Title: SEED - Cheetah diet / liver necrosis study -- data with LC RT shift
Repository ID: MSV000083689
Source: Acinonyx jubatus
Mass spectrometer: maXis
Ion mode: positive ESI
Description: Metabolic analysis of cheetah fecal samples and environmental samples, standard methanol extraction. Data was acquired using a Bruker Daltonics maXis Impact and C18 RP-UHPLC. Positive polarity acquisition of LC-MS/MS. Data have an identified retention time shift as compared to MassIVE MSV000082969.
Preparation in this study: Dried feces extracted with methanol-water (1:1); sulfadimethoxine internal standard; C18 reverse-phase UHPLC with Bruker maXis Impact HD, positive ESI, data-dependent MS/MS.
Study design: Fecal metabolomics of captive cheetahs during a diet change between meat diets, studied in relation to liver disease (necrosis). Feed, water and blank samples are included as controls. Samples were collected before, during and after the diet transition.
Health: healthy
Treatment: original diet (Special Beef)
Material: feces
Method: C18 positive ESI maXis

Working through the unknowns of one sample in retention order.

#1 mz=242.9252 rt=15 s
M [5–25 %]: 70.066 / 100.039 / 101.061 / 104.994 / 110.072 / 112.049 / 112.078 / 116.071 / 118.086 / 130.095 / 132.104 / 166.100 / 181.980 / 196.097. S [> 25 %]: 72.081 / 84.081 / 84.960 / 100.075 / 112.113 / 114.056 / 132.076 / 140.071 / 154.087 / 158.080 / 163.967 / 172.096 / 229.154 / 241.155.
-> No formula scored well. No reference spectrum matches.

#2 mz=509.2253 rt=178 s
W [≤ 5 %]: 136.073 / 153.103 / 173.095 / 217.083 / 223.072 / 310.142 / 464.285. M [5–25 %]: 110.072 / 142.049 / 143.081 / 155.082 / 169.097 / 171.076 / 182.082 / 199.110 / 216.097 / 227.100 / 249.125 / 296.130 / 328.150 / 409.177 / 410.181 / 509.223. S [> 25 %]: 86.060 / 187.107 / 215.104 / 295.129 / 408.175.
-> Small ions: 169.097 C8H13N2O2+, 155.082 C7H11N2O2+, 110.072 C5H8N3+, 86.060 C4H8NO+. No formula scored well. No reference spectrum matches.

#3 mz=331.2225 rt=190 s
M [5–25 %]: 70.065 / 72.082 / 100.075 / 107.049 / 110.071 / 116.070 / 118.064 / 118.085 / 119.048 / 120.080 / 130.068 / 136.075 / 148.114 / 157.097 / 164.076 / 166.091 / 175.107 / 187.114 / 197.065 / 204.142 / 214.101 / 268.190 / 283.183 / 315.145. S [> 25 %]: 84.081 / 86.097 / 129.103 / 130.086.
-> Ion formula probably C16H31N2O5+. This scan alone may not settle the call. (p = 0.73).
Annotated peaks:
- 157.097 C7H13N2O2+
- 136.075 C8H10NO+
- 130.086 C6H12NO2+
- 129.103 C6H13N2O+
- 120.080 C8H10N+
- 116.070 C5H10NO2+
- 107.049 C7H7O+
- 100.075 C5H10NO+
- 86.097 C5H12N+
- 84.081 C5H10N+
- 72.082 C4H10N+
- 70.065 C4H8N+

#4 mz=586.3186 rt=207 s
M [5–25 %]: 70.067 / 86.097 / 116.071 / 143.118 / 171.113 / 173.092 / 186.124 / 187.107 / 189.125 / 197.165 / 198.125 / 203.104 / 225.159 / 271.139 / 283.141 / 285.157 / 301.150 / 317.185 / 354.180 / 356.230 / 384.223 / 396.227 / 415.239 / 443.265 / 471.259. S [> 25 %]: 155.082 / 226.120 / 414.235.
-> Ion formula probably C25H44N7O9+. This scan alone may not settle the call. (p = 0.72).
Annotated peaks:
- 414.235 C18H32N5O6+
- 384.223 C16H34NO9+
- 356.230 C16H30N5O4+
- 301.150 C11H25O9+
- 285.157 C12H21N4O4+
- 283.141 C12H19N4O4+
- 271.139 C10H23O8+
- 197.165 C11H21N2O+
- 187.107 C8H15N2O3+
- 186.124 C8H16N3O2+
- 173.092 C7H13N2O3+
- 171.113 C8H15N2O2+
- 155.082 C7H11N2O2+
- 143.118 C7H15N2O+
- 116.071 C5H10NO2+
- 86.097 C5H12N+

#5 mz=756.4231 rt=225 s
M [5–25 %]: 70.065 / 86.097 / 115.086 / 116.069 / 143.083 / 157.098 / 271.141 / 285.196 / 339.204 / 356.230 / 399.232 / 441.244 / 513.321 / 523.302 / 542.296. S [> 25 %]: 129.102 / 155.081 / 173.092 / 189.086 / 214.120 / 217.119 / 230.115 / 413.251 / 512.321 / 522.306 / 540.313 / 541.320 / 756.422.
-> Small ions: 173.092 C7H13N2O3+, 86.097 C5H12N+, 70.065 C4H8N+. Possible markers: 86.097 (leucine or isoleucine immonium), 70.065 (proline immonium). No formula scored well. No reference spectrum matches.

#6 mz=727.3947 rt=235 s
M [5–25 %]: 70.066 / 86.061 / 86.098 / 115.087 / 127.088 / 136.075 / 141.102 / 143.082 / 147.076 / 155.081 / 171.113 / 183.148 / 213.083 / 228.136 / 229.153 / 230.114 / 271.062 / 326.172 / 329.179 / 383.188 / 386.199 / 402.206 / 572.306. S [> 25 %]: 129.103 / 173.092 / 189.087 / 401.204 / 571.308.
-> Small ions: 173.092 C7H13N2O3+, 171.113 C8H15N2O2+, 155.081 C7H11N2O2+, 115.087 C5H11N2O+, 86.061 C4H8NO+. No formula scored well. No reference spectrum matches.

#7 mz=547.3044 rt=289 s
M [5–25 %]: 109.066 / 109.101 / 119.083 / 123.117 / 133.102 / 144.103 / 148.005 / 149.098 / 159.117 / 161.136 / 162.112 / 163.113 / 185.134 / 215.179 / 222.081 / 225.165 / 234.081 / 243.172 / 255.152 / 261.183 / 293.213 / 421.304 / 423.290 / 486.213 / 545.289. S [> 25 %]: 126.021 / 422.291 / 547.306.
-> Ion formula probably C26H47N2O8S+. This ion alone may not settle the call. (p = 0.61).
Annotated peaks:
- 547.306 precursor
- 423.290 C20H43N2O5S+
- 422.291 C24H40NO5+
- 234.081 C9H16NO4S+
- 215.179 C16H23+
- 163.113 C11H15O+
- 162.112 C7H16NO3+
- 161.136 C9H21S+
- 159.117 C12H15+
- 133.102 C10H13+
- 123.117 C9H15+
- 109.101 C8H13+
- 109.066 C7H9O+

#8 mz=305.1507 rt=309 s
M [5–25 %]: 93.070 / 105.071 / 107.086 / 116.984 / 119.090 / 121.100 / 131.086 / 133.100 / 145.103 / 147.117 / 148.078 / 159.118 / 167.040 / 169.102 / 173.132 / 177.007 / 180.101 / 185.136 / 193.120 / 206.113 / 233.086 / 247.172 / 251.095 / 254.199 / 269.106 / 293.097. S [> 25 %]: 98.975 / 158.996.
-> Small ions: 169.102 C13H13+, 147.117 C11H15+, 131.086 C10H11+, 93.070 C7H9+. No formula scored well. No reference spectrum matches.

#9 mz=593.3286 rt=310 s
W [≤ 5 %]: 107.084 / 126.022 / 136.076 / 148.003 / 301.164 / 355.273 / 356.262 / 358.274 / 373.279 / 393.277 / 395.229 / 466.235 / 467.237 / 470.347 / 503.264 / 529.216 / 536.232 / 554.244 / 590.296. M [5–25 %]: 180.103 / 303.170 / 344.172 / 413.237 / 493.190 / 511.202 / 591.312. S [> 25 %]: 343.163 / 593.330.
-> Ion formula C30H50NaO10+; adduct and structure open. This ion alone may not settle the call.

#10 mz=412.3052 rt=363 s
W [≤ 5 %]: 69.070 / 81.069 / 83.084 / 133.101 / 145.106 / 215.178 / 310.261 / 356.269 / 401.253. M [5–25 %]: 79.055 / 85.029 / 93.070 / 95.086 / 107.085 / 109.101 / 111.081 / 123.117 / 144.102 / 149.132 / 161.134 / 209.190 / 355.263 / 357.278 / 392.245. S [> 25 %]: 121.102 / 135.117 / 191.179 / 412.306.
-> Tentatively the lipid CAR 16:2;O (C23H41NO5, [M+H]+). (p = 0.52).
Annotated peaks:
- 412.306 precursor
- 209.190 C14H25O+
- 191.179 C14H23+
- 144.102 C7H14NO2+
- 135.117 C10H15+
- 133.101 C10H13+
- 123.117 C9H15+
- 121.102 C9H13+
- 111.081 C7H11O+
- 109.101 C8H13+
- 107.085 C8H11+
- 95.086 C7H11+
- 93.070 C7H9+
- 85.029 C4H5O2+
- 81.069 C6H9+
- 79.055 C6H7+
- 69.070 C5H9+

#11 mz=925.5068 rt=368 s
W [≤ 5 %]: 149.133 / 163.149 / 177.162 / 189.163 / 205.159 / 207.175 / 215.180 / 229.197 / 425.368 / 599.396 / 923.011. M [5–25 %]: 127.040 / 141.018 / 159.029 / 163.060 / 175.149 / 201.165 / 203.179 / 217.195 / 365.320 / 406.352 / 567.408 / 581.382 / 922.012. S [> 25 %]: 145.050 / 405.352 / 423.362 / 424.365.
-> Small ions: 163.060 C6H11O5+, 159.029 C6H7O5+, 145.050 C6H9O4+, 141.018 C6H5O4+. No formula scored well. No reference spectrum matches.

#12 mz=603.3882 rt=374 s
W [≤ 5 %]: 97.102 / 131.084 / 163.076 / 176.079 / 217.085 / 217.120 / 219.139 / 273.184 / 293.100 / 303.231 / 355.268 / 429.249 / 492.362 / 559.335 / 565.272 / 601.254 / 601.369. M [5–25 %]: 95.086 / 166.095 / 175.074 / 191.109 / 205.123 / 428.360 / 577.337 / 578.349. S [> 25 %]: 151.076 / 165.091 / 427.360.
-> Small ions: 165.091 C10H13O2+, 151.076 C9H11O2+, 95.086 C7H11+. No formula scored well. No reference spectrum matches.

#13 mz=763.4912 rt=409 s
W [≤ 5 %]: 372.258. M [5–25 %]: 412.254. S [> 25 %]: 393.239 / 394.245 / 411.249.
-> Ion formula probably C48H68NaO6+.

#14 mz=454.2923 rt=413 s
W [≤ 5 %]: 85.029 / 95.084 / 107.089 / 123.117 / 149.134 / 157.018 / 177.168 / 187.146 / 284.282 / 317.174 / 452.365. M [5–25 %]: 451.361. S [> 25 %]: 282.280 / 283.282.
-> Tentatively the lipid LPE 16:0 (C21H44NO7P, [M+H]+). This scan alone may not settle the call. (p = 0.54).
Annotated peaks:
- 317.174 C12H30O7P+
- 282.280 C18H36NO+

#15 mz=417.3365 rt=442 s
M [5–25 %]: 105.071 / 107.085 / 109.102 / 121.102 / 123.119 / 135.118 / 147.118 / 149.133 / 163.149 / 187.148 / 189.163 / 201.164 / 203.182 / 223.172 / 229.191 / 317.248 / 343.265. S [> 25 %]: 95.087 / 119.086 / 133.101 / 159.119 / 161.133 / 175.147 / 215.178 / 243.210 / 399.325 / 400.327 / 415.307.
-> Ion formula C27H45O3+; adduct and structure open. This scan alone may not settle the call.
